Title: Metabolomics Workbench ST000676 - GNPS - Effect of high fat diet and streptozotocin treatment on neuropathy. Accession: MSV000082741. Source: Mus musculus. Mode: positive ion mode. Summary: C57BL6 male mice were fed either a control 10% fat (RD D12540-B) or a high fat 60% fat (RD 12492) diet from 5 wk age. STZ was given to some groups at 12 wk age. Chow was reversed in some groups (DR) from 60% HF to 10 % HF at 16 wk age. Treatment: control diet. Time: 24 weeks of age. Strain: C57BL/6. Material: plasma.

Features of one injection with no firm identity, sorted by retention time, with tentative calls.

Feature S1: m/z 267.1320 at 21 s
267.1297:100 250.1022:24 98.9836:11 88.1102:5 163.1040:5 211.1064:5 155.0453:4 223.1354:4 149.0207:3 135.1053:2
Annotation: Composition C11H20N2NaO4+; not identified further. Another ion of the same compound would help confirm this.

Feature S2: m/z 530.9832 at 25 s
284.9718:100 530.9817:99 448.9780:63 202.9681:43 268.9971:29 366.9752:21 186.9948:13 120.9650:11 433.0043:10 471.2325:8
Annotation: Reads as inorganic or metal-containing ion.

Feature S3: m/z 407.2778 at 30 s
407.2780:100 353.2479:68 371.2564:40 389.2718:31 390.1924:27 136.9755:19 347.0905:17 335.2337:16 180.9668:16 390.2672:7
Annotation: Composition C24H39O5+; not identified further.

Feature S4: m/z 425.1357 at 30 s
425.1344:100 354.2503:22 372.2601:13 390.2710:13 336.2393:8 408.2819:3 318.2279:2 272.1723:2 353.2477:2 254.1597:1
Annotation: Composition C22H26KO6+; not identified further. Another ion of the same compound would help confirm this.

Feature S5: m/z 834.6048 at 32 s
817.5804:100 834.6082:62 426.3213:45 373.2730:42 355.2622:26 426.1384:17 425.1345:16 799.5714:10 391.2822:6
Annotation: Tentatively cholic acid, CC(CCC(=O)O)C1CCC2C3C(O)CC4CC(O)CCC4(C)C3CC(O)C12C or a related isomer (C24H40O5, [2M+NH4]+). Another ion of the same compound would help confirm this.
Peak formulas, by exact mass: 834.6082 C48H84NO10+ (precursor); 817.5804 C48H81O10+ (NH3 lost); 799.5714 C48H79O9+ (H2O + NH3 lost); 426.3213 C24H44NO5+; 426.1384 C19H24NO10+; 391.2822 C24H39O4+; 373.2730 C24H37O3+; 355.2622 C24H35O2+

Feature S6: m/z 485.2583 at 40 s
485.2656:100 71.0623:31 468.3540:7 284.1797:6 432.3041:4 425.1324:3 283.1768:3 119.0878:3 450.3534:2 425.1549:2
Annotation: Unknown.

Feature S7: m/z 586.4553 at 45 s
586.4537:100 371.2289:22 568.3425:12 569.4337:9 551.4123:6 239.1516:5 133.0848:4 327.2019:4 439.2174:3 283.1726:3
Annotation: Ion formula probably C29H64NO10+. This spectrum alone may not be enough to confirm it.
Peak formulas, by exact mass: 586.4537 C29H64NO10+ (precursor); 551.4123 C29H59O9+ (H2O + NH3 lost); 371.2289 C16H35O9+; 327.2019 C14H31O8+; 283.1726 C12H27O7+; 239.1516 C13H21NO3+•; 133.0848 C6H13O3+

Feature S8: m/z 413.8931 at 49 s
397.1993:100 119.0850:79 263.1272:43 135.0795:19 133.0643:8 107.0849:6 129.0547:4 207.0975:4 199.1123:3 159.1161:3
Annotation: Fragments with one fitting formula: 119.0850 C9H11+, 107.0849 C8H11+.

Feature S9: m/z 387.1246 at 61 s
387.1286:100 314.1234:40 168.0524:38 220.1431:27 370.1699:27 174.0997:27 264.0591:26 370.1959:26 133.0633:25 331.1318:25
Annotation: No annotation.

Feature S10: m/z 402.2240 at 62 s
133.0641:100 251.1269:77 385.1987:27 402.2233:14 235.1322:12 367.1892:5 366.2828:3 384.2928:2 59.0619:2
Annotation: Ion formula probably C23H32NO5+.
Peak formulas, by exact mass: 402.2233 C23H32NO5+ (precursor); 385.1987 C23H29O5+ (NH3 lost); 367.1892 C23H27O4+ (H2O + NH3 lost); 251.1269 C14H19O4+; 235.1322 C14H19O3+; 133.0641 C9H9O+

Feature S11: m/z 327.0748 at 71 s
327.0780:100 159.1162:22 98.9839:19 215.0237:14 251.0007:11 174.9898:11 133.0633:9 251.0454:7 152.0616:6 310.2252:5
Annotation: Unknown.

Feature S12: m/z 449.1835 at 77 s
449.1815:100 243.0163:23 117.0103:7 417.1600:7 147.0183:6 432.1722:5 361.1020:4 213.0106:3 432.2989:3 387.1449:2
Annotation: Ranked ion formulas (unconfirmed): C22H30N2O6P+ 0.14.

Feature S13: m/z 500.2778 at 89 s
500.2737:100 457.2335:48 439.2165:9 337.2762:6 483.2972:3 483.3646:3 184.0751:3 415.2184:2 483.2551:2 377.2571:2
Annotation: Probably LPE 18:2, C23H44NO7P, as [M+Na]+. This scan alone may not settle the call.
Peak formulas, by exact mass: 500.2737 C23H44NNaO7P+ (precursor); 457.2335 C21H39NaO7P+ (C2H5N lost); 415.2184 C19H37NaO6P+ (C4H7NO lost); 184.0751 C12H10NO+

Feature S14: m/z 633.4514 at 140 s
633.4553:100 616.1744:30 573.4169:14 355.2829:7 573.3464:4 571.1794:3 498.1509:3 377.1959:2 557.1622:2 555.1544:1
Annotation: Ion formula probably C32H66NaO10+. Another ion of the same compound would help confirm this.

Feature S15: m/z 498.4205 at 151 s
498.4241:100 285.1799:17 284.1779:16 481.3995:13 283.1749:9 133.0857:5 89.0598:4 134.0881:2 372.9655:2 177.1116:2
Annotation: Fragments with one fitting formula: 89.0598 C4H9O2+.

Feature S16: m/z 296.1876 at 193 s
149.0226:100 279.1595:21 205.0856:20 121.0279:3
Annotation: Tentatively Dibutyl phthalate, CCCCOC(=O)c1ccccc1C(=O)OCCCC or a related isomer (C16H22O4, [M+NH4]+). Class: Benzene and substituted derivatives.
Ranked candidates for C16H22O4 [M+NH4]+: Dibutyl phthalate, CCCCOC(=O)c1ccccc1C(=O)OCCCC 53%; Diisobutyl phthalate, CC(C)COC(=O)c1ccccc1C(=O)OCC(C)C 3%; something else 44%
Peak formulas, by exact mass: 279.1595 C16H23O4+ (NH3 lost); 149.0226 C8H5O3+

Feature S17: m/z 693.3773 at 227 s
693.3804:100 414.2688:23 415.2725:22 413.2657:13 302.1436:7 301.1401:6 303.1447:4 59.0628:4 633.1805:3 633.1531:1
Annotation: Ranked ion formulas (unconfirmed): C37H58O10P+ 0.10.

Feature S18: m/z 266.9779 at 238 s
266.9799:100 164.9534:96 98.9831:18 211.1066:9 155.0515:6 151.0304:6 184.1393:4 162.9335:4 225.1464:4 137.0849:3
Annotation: Reads as inorganic or metal-containing ion.

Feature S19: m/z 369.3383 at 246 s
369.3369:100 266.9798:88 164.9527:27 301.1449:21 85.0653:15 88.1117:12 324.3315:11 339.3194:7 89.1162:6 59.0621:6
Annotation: Fragments with one fitting formula: 88.1117 C5H14N+, 85.0653 C5H9O+.

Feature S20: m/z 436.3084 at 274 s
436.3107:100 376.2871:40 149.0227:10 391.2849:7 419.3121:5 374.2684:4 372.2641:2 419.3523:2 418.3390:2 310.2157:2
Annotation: Neutral losses: CH3NO to 391.2849, C2H4O2 to 376.2871.

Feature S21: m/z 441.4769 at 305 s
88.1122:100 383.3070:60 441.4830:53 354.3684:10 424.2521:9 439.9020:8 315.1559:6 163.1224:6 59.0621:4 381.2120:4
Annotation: Fragments with one fitting formula: 163.1224 C10H15N2+, 88.1122 C5H14N+.

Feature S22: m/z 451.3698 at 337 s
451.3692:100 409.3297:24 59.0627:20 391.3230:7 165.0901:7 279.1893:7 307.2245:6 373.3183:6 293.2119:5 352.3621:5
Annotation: No confident match or formula.

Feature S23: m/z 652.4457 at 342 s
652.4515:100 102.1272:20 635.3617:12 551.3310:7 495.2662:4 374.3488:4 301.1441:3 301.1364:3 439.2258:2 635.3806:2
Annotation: Fragments with one fitting formula: 102.1272 C6H16N+.

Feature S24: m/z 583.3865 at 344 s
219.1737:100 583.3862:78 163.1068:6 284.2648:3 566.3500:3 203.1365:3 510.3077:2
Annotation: Ion formula probably C33H51N4O5+.
Ranked candidates for C33H47N3O5 [M+NH4]+: CC(C)(C)c1cc(Cn2c(=O)[nH]c(=O)n(Cc3cc(C(C)(C)C)c(O)c(C(C)(C)C)c3)c2=O)cc(C(C)(C)C)c1O 28%; something else 72%
Peak formulas, by exact mass: 583.3862 C33H51N4O5+ (precursor); 219.1737 C15H23O+; 163.1068 C6H15N2O3+

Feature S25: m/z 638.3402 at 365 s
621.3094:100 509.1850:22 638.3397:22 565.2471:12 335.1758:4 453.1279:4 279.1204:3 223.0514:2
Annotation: Ion formula probably C33H54NO7P2+.
Ranked candidates for C33H50O7P2 [M+NH4]+: CC(C)(C)c1ccc(OP2OCC3(CO2)COP(=O)(Oc2ccc(C(C)(C)C)cc2C(C)(C)C)OC3)c(C(C)(C)C)c1 39%; something else 61%
Peak formulas, by exact mass: 638.3397 C33H54NO7P2+ (precursor); 621.3094 C33H51O7P2+ (NH3 lost); 565.2471 C29H43O7P2+ (C4H11N lost); 509.1850 C25H35O7P2+

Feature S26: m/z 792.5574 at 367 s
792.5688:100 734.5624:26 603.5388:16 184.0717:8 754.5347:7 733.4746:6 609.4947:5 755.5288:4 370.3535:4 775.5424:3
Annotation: Ion formula probably C43H80NNaO8P+. Another ion of the same compound would help confirm this.

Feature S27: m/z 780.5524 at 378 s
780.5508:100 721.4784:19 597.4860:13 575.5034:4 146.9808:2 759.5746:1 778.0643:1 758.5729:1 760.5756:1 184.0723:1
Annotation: Likely formula C42H80NO8P ([M+Na]+, ion C42H80NNaO8P+). Class: Glycerophospholipids.
Peak formulas, by exact mass: 780.5508 C42H80NNaO8P+ (precursor); 721.4784 C39H71NaO8P+ (C3H9N lost); 146.9808 C2H5NaO4P+

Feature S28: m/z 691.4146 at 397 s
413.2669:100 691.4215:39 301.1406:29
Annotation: Ion formula probably C40H60NaO8+. This scan alone may not settle the call.
Peak formulas, by exact mass: 691.4215 C40H60NaO8+ (precursor); 301.1406 C16H22NaO4+

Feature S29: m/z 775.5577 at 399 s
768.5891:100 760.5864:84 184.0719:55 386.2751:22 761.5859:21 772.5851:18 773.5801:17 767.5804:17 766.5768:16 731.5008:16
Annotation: Ion formula probably C41H80N2O9P+.

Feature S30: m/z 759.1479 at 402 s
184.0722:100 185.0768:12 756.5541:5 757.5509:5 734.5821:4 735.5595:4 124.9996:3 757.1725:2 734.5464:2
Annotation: Ranked ion formulas (unconfirmed): C36H32NaO17+ 0.11.

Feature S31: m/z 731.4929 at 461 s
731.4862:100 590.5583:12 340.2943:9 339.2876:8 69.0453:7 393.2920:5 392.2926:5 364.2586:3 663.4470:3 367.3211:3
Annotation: Fragments with one fitting formula: 69.0453 C3H5N2+.

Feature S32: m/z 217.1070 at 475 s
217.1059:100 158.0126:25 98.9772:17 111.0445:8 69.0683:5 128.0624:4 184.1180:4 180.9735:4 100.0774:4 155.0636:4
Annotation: Fragments with one fitting formula: 111.0445 C6H7O2+.

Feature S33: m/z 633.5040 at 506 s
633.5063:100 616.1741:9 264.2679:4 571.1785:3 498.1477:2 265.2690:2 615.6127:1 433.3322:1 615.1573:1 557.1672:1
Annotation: Ion formula probably C37H70NaO6+. Another ion of the same compound would help confirm this.

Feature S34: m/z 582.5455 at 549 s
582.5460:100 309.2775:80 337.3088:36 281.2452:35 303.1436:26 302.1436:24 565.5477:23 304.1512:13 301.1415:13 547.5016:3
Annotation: Ranked ion formulas (unconfirmed): C36H72NO4+ 0.71. If C36H72NO4+: fragments: 337.3088 C22H41O2+, 309.2775 C20H37O2+, 281.2452 C18H33O2+.
